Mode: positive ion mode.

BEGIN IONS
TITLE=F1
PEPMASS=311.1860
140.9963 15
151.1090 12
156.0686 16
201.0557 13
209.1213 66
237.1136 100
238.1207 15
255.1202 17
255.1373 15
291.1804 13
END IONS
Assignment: Best ion formula, uncertain: C17H27O5+. A better scan would help confirm this. Some main peaks are unassigned, so the spectrum may be mixed. Eluted at 3.7 min.

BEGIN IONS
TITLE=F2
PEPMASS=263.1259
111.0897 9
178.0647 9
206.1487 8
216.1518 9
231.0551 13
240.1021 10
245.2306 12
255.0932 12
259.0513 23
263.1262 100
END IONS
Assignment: Best ion formula, uncertain: C13H20NaO4+. Another ion of the same compound would help confirm this. Eluted at 3.8 min.

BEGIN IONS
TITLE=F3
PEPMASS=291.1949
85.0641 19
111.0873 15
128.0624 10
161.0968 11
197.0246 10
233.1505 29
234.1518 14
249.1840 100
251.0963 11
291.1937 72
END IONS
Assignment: Best ion formula, uncertain: C18H27O3+. A better scan would help confirm this. (p = 0.82). Eluted at 4.5 min.
Peak assignments: 85.0641 = C5H9O+; 161.0968 = C11H13O+; 249.1840 = C16H25O2+ loss of C2H2O; 291.1937 = C18H27O3+ precursor

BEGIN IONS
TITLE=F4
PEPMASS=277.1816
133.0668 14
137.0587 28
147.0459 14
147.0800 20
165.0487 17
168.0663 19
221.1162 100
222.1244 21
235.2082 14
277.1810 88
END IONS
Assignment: Best ion formula, uncertain: C17H25O3+. Eluted at 4.6 min.

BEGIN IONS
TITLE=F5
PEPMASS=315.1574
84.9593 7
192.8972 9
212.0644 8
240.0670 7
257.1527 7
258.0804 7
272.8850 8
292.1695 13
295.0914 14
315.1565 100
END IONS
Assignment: Composition C17H24NaO4+; not identified further. Another ion of the same compound would help confirm this. Eluted at 5.0 min.

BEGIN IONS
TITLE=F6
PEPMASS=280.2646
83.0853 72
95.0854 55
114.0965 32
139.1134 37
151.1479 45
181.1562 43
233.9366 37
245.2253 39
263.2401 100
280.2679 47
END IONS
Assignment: Composition C18H34NO+; not identified further. Eluted at 5.8 min.

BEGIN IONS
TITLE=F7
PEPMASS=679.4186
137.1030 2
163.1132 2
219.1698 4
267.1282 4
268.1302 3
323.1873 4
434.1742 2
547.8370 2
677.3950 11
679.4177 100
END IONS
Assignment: Composition C39H60NaO8+; not identified further. Another ion of the same compound would help confirm this. Eluted at 6.6 min.

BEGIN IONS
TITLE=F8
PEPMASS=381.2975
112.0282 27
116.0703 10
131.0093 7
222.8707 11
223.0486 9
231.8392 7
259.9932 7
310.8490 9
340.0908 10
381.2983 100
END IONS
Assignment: Composition C21H42NaO4+; not identified further. Another ion of the same compound would help confirm this. Eluted at 7.1 min.

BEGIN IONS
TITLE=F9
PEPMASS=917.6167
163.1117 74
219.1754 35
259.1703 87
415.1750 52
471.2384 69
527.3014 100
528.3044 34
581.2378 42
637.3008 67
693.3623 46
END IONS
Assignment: [M+H]+ of C56H84O10, probably CC(C)(C)c1cc(CCC(=O)OCC(CO)(COC(=O)CCc2cc(C(C)(C)C)c(O)c(C(C)(C)C)c2)COC(=O)CCc2cc(C(C)(C)C)c(O)c(C(C)(C)C)c2)cc(C(C)(C)C)c1O. (p = 0.70). Eluted at 8.3 min.
Possible structures for C56H84O10 [M+H]+ (probability): CC(C)(C)c1cc(CCC(=O)OCC(CO)(COC(=O)CCc2cc(C(C)(C)C)c(O)c(C(C)(C)C)c2)COC(=O)CCc2cc(C(C)(C)C)c(O)c(C(C)(C)C)c2)cc(C(C)(C)C)c1O, p=70%; other, p=30%
Peak assignments: 163.1117 = C11H15O+; 219.1754 = C15H23O+ from *Cc1cc(C(C)(C)C)c(O)c(C(C)(C)C)c1; 259.1703 = C17H23O2+; 415.1750 = C23H27O7+; 471.2384 = C27H35O7+; 527.3014 = C31H43O7+; 581.2378 = C32H37O10+; 637.3008 = C36H45O10+; 693.3623 = C40H53O10+

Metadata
Species named by the depositors: Escherichia coli
Mass spectrometer: maXis 4G
Run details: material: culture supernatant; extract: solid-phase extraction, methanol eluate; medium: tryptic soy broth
Title: AMG Bloom Attack
MassIVE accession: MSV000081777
